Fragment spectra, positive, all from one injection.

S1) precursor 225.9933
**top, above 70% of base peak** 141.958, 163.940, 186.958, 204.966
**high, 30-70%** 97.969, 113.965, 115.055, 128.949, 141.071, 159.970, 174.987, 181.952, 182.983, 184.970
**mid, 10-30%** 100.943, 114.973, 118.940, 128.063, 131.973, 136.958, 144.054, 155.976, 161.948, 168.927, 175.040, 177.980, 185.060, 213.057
Likely inorganic or metal-containing ion. A better scan would help confirm this. It comes off at 15.0 min.

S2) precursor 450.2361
**top, above 70% of base peak** 121.102 [C9H13+], 311.150
**high, 30-70%** 149.096 [C10H13O+], 167.107 [C10H15O2+]
**mid, 10-30%** 85.028 [C4H5O2+], 93.069 [C7H9+], 107.086 [C8H11+], 134.022, 135.086, 164.076, 168.111, 208.075 [C14H10NO+], 231.087 [C10H15O6+], 259.078, 275.093, 293.138, 312.150, 329.158 [C16H25O7+], 362.130, 369.150, 434.678, 435.149, 443.166
**low, below 10%** 109.031, 207.044, 216.077, 279.125, 426.040
Likely formula C20H32O10 ([M+NH4]+, ion C20H36NO10+). A better scan would help confirm this. It comes off at 3.1 min.
Candidates for C20H32O10 [M+NH4]+, with the chance of each: C=CC(C)(O)CCC=C(C)C(=O)OCC1OC(OC(C)(C)C(=O)O)C(O)C(O)C1O, p=19% | not listed, p=81%

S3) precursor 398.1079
**top, above 70% of base peak** 177.056 [C10H9O3+]
**high, 30-70%** 132.044 [C8H6NO+], 145.028 [C9H5O2+]
**mid, 10-30%** 85.031, 130.087 [C6H12NO2+], 145.049 [C6H9O4+], 150.059, 178.057, 222.114 [C12H16NO3+], 249.058 [C9H13O8+]
**low, below 10%** 117.032 [C8H5O+], 123.074, 127.032, 159.029 [C6H7O5+], 174.083, 197.026, 200.012, 203.029, 217.041, 227.027, 235.024 [C11H7O6+], 237.127, 251.067, 279.156, 292.042, 328.056, 358.114, 383.092
Tentative composition C17H20NO10+. It comes off at 1.8 min.

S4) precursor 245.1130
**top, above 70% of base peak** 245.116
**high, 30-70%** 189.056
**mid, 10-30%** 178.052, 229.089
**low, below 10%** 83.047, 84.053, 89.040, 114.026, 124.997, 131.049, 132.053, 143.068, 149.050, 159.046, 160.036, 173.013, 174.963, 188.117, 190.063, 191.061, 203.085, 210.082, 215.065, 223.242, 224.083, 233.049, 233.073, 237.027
Tentative composition C13H18NaO3+. Another ion of the same compound would help confirm this. It comes off at 1.8 min.

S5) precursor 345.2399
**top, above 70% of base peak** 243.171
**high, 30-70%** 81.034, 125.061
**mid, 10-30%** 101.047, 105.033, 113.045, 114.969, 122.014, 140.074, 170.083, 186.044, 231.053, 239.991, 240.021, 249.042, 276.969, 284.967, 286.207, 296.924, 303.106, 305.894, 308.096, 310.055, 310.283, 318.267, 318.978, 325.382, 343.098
Tentative composition C22H33O3+. A better scan would help confirm this. Some main peaks are unassigned, so the spectrum may be mixed. It comes off at 1.0 min.

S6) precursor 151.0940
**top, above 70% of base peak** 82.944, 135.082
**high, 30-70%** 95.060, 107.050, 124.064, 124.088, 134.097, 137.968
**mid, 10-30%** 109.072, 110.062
No confident match or formula. It comes off at 14.4 min.

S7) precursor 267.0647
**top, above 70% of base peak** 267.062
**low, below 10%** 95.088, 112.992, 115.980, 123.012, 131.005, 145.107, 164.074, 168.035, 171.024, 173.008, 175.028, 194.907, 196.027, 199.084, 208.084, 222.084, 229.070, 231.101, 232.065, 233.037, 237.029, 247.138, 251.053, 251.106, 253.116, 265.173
The ion is C14H12NaO4+. Another ion of the same compound would help confirm this. It comes off at 3.8 min.

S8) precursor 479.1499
**top, above 70% of base peak** 251.068
**mid, 10-30%** 252.076, 269.082 [C16H13O4+], 316.943
**low, below 10%** 85.058, 127.039 [C6H7O3+], 161.092, 195.053, 205.079, 231.103 [C14H15O3+], 249.047, 251.018, 251.140, 259.101, 267.078, 271.999, 273.140, 292.060, 321.087 [C21H14NaO2+], 365.060, 366.834, 386.067, 444.142, 456.956, 458.203, 459.838, 466.904, 467.725
The ion is C28H24NaO6+. A better scan would help confirm this. It comes off at 4.7 min.

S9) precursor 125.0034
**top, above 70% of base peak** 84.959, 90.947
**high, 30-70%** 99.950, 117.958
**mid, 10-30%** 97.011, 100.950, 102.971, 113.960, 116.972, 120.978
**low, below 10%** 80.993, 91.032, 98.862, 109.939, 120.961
Likely inorganic or metal-containing ion. It comes off at 15.0 min.

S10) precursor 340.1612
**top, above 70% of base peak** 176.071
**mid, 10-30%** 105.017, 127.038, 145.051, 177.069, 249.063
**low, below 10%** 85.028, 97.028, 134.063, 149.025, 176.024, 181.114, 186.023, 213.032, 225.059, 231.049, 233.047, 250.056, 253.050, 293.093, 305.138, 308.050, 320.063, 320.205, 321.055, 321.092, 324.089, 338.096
Fragments with one fitting formula: 105.017 C3H5O4+. Candidate ion formulas, none certain: C13H26NO9+ (score 0.19, explains 53%). It comes off at 1.8 min.

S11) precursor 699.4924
**top, above 70% of base peak** 573.485 [C37H65O4+]
**high, 30-70%** 575.501 [C37H67O4+]
**mid, 10-30%** 574.486, 576.509
**low, below 10%** 163.153, 184.886, 239.243, 261.220 [C18H29O+], 262.222, 313.273 [C19H37O3+], 335.262, 421.265, 443.276, 508.694, 549.489, 575.434, 577.510, 578.522, 640.546
Tentative composition C39H72O8P+. A better scan would help confirm this. It comes off at 12.3 min.
Candidates for C39H71O8P [M+H]+, with the chance of each: CCCCCC=CCC=CCCCCCCCC(=O)OC(COC(=O)CCCCCCCC=CCCCCCC)COP(=O)(O)OCC, p=9% | CCC=CCC=CCC=CCCCCCCCC(=O)OC(COC(=O)CCCCCCCCCCCCCCC)COP(=O)(O)OCC, p=9% | CCC=CCC=CCC=CCCCCCCCCCC(=O)OC(COC(=O)CCCCCCCCCCCCC)COP(=O)(O)OCC, p=6% | CCCCC=CCC=CCCCCCCCC(=O)OC(COC(=O)CCCCCCCC=CCCCCCCC)COP(=O)(O)OCC, p=4% | CCCC=CCCCCCCCC(=O)OCC(COP(=O)(O)OCC)OC(=O)CCCCCCCCCC=CCC=CCCCCCC, p=4% | not listed, p=68%

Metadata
Organism: Citrus sinensis
Acquired on: maXis 4G
Preparation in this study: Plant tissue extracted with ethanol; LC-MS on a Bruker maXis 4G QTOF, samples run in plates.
Genotype: rootstock: Sour Orange
Strain: Parson Brown
Health: Non-Survivor
Hlb disease rating: 3
Material: Leaf
Title: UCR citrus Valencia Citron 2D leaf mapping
